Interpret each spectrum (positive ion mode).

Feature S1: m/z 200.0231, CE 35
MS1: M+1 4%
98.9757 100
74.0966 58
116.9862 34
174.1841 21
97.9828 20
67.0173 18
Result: Likely inorganic or metal-containing ion. A better scan would help confirm this. It comes off at 630 s.

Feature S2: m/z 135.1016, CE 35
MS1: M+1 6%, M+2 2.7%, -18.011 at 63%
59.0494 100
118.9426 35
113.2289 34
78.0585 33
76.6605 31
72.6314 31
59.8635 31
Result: Likely formula C6H14O3 ([M+H]+, ion C6H15O3+). Some main peaks are unassigned, so the spectrum may be mixed. It comes off at 631 s.

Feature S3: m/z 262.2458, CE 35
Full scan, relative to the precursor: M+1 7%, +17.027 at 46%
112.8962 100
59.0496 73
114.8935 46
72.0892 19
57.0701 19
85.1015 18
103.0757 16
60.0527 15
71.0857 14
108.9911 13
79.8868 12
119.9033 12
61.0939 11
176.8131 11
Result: Ion formula C15H33O3+; adduct and structure open. The selected precursor is its M+1 isotope peak. It comes off at 631 s.

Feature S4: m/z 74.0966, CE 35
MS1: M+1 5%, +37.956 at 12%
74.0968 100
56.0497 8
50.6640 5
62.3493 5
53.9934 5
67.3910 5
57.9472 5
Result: Ion formula probably C4H12N+. It comes off at 631 s.

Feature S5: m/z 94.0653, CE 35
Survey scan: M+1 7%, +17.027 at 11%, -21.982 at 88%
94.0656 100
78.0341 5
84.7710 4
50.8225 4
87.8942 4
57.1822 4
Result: Ion formula C6H8N+; adduct and structure open. A better scan would help confirm this. It comes off at 632 s.

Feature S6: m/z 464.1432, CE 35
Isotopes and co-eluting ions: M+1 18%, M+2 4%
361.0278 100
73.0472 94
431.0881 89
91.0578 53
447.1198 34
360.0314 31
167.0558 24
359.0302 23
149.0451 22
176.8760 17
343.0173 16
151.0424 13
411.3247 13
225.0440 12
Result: By mass alone: 149.0451 C5H9O5+. No confident formula. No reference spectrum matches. It comes off at 633 s.

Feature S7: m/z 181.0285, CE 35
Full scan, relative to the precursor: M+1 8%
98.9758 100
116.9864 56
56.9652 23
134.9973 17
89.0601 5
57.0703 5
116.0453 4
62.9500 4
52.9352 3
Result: Likely inorganic or metal-containing ion. It comes off at 633 s.

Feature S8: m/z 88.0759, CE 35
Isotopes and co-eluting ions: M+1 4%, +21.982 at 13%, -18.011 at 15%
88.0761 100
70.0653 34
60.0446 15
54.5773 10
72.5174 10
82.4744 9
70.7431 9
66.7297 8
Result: Likely formula C4H9NO ([M+H]+, ion C4H10NO+). It comes off at 633 s.
Peak assignments: m/z 88.0761 C4H10NO+ (precursor); m/z 70.0653 C4H8N+; m/z 60.0446 C2H6NO+

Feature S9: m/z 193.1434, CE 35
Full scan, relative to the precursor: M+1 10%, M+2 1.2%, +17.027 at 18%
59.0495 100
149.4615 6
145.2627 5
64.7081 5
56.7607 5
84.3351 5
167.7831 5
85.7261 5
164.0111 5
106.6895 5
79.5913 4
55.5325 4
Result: Likely formula C9H20O4 ([M+H]+, ion C9H21O4+). Class: Organooxygen compounds. A better scan would help confirm this. It comes off at 636 s.
Peak assignments: m/z 59.0495 C3H7O+
Possible structures for C9H20O4 [M+H]+ (probability): 2-[2-(2-hydroxypropoxy)propoxy]propan-1-ol, CC(O)COC(C)COC(C)CO: 0.12; 3-[3-(3-hydroxypropoxy)propoxy]propan-1-ol, OCCCOCCCOCCCO: 0.07; other: 0.81

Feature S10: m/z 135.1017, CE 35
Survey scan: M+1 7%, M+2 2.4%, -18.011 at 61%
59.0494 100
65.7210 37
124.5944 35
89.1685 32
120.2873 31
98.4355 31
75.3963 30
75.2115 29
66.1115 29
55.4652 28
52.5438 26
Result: Ion formula C6H15O3+; adduct and structure open. A better scan would help confirm this. Some main peaks are unassigned, so the spectrum may be mixed. It comes off at 636 s.

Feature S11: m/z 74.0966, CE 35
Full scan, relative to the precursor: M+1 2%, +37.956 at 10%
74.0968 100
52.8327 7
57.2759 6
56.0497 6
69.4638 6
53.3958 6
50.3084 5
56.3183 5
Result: Ion formula C4H12N+; adduct and structure open. A better scan would help confirm this. It comes off at 636 s.

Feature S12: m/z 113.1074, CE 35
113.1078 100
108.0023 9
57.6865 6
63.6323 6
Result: Ion formula probably C6H13N2+. A better scan would help confirm this. The spectrum may be mixed. It comes off at 637 s.

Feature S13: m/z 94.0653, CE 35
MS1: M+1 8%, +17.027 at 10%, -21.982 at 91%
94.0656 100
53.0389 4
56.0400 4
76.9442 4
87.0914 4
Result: Ion formula C6H8N+; adduct and structure open. It comes off at 637 s.

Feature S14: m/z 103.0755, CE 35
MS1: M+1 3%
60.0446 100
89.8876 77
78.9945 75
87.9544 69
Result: Likely formula C5H10O2 ([M+H]+, ion C5H11O2+). Some main peaks are unassigned, so the spectrum may be mixed. It comes off at 638 s.

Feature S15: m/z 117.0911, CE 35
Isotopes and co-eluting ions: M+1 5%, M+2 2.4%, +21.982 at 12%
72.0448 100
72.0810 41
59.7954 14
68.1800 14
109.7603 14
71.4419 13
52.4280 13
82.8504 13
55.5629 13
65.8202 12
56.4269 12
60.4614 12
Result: Likely formula C6H12O2 ([M+H]+, ion C6H13O2+). Some main peaks are unassigned, so the spectrum may be mixed. It comes off at 638 s.

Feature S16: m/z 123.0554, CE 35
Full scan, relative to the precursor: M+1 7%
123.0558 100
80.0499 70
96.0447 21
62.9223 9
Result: Likely formula C6H6N2O ([M+H]+, ion C6H7N2O+). It comes off at 639 s.
Peak assignments: m/z 123.0558 C6H7N2O+ (precursor); m/z 96.0447 C5H6NO+; m/z 80.0499 C5H6N+
Possible structures for C6H6N2O [M+H]+ (probability): Nicotinamide, NC(=O)c1cccnc1: 0.49; Isonicotinamide, NC(=O)c1ccncc1: 0.23; other: 0.28

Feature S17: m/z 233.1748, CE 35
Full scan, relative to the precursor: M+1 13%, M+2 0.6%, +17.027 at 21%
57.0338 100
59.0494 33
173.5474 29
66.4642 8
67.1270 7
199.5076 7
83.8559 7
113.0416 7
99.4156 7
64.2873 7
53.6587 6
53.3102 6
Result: Ion formula C12H25O4+; adduct and structure open. It comes off at 640 s.
Peak assignments: m/z 59.0494 C3H7O+; m/z 57.0338 C3H5O+
Possible structures (probability): CC=COC(C)COCC(C)OCC(C)O as [M+H]+ (in silico): 0.04; Tetrapropylene glycol, CC(O)COC(C)COC(C)COC(C)CO as [M+H-H2O]+: 0.04; CC=COCC(C)OCC(C)OCC(C)O as [M+H]+: 0.04; other: 0.88

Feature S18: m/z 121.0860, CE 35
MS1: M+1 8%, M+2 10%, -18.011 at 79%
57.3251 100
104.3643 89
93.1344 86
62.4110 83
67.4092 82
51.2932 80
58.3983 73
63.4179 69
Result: Ion formula C5H13O3+; adduct and structure open. A better scan would help confirm this. Some main peaks are unassigned, so the spectrum may be mixed. It comes off at 641 s.

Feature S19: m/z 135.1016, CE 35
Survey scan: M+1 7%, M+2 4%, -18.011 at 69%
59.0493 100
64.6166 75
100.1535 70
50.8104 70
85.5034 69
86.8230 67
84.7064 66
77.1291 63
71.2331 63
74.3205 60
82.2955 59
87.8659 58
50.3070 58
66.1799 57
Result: Ion formula C6H15O3+; adduct and structure open. A better scan would help confirm this. Some main peaks are unassigned, so the spectrum may be mixed. It comes off at 641 s.

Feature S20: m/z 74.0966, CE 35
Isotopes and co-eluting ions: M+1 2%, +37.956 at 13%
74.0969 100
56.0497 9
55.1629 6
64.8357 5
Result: Ion formula C4H12N+; adduct and structure open. A better scan would help confirm this. It comes off at 642 s.

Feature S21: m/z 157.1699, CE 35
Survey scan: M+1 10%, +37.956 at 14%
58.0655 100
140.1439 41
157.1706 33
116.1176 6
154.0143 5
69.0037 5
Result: [M+H]+ of C9H20N2; best candidate, uncertain: 4-Amino-2,2,6,6-tetramethylpyridine, CC1(C)CC(N)CC(C)(C)N1. It comes off at 642 s.
Peak assignments: m/z 157.1706 C9H21N2+ (precursor); m/z 140.1439 C9H18N+; m/z 58.0655 C3H8N+
Possible structures for C9H20N2 [M+H]+ (probability): 4-Amino-2,2,6,6-tetramethylpyridine, CC1(C)CC(N)CC(C)(C)N1: 0.52; other: 0.48

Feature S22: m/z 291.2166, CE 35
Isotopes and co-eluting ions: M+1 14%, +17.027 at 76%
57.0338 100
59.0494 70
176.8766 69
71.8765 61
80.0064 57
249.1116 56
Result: Ion formula probably C15H31O5+. Some main peaks are unassigned, so the spectrum may be mixed. It comes off at 642 s.

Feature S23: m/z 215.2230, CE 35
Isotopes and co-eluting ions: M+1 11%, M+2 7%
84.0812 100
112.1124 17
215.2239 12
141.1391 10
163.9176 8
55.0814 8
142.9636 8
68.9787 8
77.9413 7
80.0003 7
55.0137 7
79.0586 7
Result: Likely formula C11H26N4 ([M+H]+, ion C11H27N4+). Class: Organonitrogen compounds. A better scan would help confirm this. It comes off at 642 s.
Peak assignments: m/z 215.2239 C11H27N4+ (precursor); m/z 141.1391 C8H17N2+; m/z 112.1124 C7H14N+; m/z 84.0812 C5H10N+
Possible structures for C11H26N4 [M+H]+ (probability): C=NCCCNCCCCNCCCN: 0.20; 1,4,8,12-tetrazacyclopentadecane, C1CNCCCNCCNCCCNC1: 0.06; 1,4,7,11-tetrazacyclopentadecane, C1CCNCCNCCNCCCNC1: 0.03; other: 0.71

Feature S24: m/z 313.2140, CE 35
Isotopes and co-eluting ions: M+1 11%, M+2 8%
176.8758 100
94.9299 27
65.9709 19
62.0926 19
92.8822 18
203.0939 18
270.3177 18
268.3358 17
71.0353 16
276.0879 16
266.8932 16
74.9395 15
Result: Ion formula C16H34KO3+; adduct and structure open. Another ion of the same compound would help confirm this. Some main peaks are unassigned, so the spectrum may be mixed. It comes off at 642 s.

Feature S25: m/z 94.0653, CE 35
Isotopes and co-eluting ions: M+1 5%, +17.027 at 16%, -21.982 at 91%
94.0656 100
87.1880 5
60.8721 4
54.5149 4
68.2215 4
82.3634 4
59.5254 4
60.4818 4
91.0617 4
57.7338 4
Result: Ion formula C6H8N+; adduct and structure open. A better scan would help confirm this. It comes off at 642 s.

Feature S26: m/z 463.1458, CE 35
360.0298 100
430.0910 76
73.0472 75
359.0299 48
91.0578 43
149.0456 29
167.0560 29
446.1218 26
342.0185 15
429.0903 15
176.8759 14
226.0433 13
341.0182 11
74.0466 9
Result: Likely siloxane background ion. It comes off at 643 s.

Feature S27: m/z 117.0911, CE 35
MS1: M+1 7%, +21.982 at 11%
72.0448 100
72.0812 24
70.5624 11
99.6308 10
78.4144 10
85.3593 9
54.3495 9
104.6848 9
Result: Likely formula C6H12O2 ([M+H]+, ion C6H13O2+). Some main peaks are unassigned, so the spectrum may be mixed. It comes off at 643 s.

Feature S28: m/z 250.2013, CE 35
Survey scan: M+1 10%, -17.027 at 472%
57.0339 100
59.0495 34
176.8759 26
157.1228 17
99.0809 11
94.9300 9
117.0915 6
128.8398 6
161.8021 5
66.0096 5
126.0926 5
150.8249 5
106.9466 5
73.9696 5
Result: Ion formula probably C12H28NO4+. It comes off at 644 s.
Peak assignments: m/z 157.1228 C9H17O2+; m/z 117.0915 C6H13O2+; m/z 99.0809 C6H11O+; m/z 59.0495 C3H7O+; m/z 57.0339 C3H5O+
Possible structures for C12H24O4 [M+NH4]+ (probability): C=CCOCC(C)OCC(C)OCC(C)O: 0.31; 2-[2-(2-prop-2-enoxypropoxy)propoxy]propan-1-ol, C=CCOC(C)COC(C)COC(C)CO: 0.05; other: 0.64

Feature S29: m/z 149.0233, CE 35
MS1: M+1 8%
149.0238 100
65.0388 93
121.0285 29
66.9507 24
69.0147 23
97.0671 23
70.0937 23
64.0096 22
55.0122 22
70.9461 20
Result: Ion formula C8H5O3+; adduct and structure open. It comes off at 644 s.

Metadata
Species: Vibrio cholerae
Mass spectrometer: Thermo Fusion Orbitrap
Study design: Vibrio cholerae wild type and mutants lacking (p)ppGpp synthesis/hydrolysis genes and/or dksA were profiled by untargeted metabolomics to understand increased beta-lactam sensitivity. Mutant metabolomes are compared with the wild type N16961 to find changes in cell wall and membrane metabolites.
Run details: material: bacterial cells; strain: N16961 background; genotype: wild type; method: hilic pos
Study: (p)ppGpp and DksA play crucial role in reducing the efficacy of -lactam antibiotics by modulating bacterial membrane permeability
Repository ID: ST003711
